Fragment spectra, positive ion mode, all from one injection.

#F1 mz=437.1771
MAIN PEAKS (above 25% of base peak):
437.1775 [C20H30NaO9+ precursor] 235.1296 [C12H20NaO3+]
OTHER PEAKS (below 25%):
417.3485 397.0732 379.1771 378.1545 377.1590 [C20H25O7+ (loss of H5NaO2)] 369.2374 317.1934 317.1379 [C18H21O5+ (loss of C2H9NaO4)] 236.1397 [C14H20O3+•] 193.1203 [C10H18NaO2+] 176.1112 175.1087 [C10H16NaO+] 129.0656 127.0062 116.0591 109.1028
Result: Ion formula probably C20H30NaO9+. A better scan would help confirm this. Elutes at 257 s.

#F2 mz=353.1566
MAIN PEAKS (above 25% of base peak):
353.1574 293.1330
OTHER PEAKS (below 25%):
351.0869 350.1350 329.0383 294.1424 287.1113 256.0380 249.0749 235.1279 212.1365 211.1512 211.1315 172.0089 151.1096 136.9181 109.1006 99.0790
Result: Ion formula probably C16H26NaO7+. Elutes at 257 s.

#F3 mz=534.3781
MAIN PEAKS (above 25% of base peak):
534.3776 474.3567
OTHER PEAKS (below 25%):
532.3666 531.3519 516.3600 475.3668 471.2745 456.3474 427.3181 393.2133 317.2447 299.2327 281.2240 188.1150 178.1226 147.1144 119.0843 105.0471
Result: Ion formula probably C31H52NO6+. A better scan would help confirm this. Elutes at 258 s.

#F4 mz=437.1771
MAIN PEAKS (above 25% of base peak):
437.1787 [C20H30NaO9+ precursor]
OTHER PEAKS (below 25%):
435.2035 378.1578 377.1533 372.9734 317.1341 [C16H22NaO5+ (loss of C4H8O4)] 245.2732 236.1352 235.1317 [C14H19O3+] 191.1543 183.1170 [C14H15+] 177.1179 175.1082 [C10H16NaO+] 158.0294 148.8594 119.0846 [C9H11+] 117.0648 111.1180
Result: Composition C20H30NaO9+; not identified further. A better scan would help confirm this. Elutes at 258 s.

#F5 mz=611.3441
MAIN PEAKS (above 25% of base peak):
611.3444 [C33H47N4O7+ precursor] 609.3250 302.1545 [C21H20NO+] 293.1848 [C16H25N2O3+] 275.1791 [C21H23+] 168.0993 [C7H12N4O+•] 150.0905 [C9H12NO+]
OTHER PEAKS (below 25%):
609.3937 590.3023 572.3405 301.1534 [C17H21N2O3+] 294.1868 285.2588 [C21H33+] 276.1763 188.9352 180.0975 [C5H14N3O4+] 169.1025 80.0552
Result: Likely formula C33H46N4O7 ([M+H]+, ion C33H47N4O7+). A better scan would help confirm this. Elutes at 258 s.

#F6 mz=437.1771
MAIN PEAKS (above 25% of base peak):
437.1764 [C20H30NaO9+ precursor]
OTHER PEAKS (below 25%):
418.3430 418.1726 379.1809 378.1624 [C18H27NaO7+•] 377.1540 [C18H26NaO7+ (loss of C2H4O2)] 359.1740 318.1299 [C14H22O8+•] 317.1373 301.0995 297.1637 236.1350 235.1322 [C14H19O3+] 175.1098 [C10H16NaO+] 133.0961 129.0683 99.0408 [C3H8NaO2+] 97.0585
Result: Composition C20H30NaO9+; not identified further. A better scan would help confirm this. Elutes at 259 s.

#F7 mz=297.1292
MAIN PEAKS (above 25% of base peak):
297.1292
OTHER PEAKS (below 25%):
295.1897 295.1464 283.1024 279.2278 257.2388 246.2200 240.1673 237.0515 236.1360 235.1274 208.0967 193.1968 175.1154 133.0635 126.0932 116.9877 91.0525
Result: Composition C13H22NaO6+; not identified further. A better scan would help confirm this. Elutes at 259 s.

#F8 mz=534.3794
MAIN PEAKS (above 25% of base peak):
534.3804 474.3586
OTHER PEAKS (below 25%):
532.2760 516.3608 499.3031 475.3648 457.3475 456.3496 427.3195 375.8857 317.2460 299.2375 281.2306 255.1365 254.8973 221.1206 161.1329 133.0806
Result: Ion formula probably C31H52NO6+. Elutes at 259 s.

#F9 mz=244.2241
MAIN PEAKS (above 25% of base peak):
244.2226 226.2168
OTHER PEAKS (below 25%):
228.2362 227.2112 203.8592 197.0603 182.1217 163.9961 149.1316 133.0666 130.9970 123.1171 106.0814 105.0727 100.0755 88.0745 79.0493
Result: No confident formula. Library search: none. Elutes at 260 s.

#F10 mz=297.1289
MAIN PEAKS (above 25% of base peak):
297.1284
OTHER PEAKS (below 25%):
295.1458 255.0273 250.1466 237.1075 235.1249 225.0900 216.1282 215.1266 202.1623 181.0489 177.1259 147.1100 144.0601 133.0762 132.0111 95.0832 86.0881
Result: Composition C13H22NaO6+; not identified further. A better scan would help confirm this. Elutes at 261 s.

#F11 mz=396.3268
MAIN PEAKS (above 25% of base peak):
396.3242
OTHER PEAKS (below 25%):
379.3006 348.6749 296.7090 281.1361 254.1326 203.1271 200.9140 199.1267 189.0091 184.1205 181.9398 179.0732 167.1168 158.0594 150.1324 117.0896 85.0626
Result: Precursor loses NH3 to 379.3006. No confident formula. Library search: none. Elutes at 261 s.

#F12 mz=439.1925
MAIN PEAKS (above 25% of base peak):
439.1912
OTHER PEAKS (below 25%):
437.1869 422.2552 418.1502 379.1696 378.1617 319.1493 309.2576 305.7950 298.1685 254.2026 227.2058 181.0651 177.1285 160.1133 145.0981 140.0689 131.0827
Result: Ion formula probably C20H32NaO9+. A better scan would help confirm this. Elutes at 262 s.

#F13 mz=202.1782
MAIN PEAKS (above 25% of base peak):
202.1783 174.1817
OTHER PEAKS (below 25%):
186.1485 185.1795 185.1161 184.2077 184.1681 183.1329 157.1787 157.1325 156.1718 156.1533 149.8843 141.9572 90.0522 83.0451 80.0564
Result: Precursor loses H2O to 184.1681, CH2O2 to 156.1718. No confident formula. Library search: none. Elutes at 263 s.

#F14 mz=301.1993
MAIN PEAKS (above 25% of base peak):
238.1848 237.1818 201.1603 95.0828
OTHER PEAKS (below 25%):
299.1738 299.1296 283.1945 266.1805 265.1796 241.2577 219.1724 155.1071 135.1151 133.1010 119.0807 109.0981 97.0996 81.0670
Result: Ion formula probably C16H29O5+. A better scan would help confirm this. Some main peaks are unassigned, so the spectrum may be mixed. Elutes at 263 s.

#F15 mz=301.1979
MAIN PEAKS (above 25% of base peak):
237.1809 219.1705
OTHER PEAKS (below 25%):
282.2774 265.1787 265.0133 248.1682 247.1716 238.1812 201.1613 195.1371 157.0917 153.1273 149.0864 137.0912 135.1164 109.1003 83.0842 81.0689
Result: Precursor loses CH2O2 + H2O to 237.1809. Fragments with one fitting formula: 135.1164 C10H15+, 109.1003 C8H13+, 81.0689 C6H9+. No confident formula. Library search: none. Elutes at 264 s.

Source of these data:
Source: Homo sapiens
Mass spectrometer: maXis impact HD
Extract: 90% ethanol-water
Method: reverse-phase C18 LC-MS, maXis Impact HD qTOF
Material: stool (fecal swab)
Project: American Gut Phase 1 - Metabolomics
Repository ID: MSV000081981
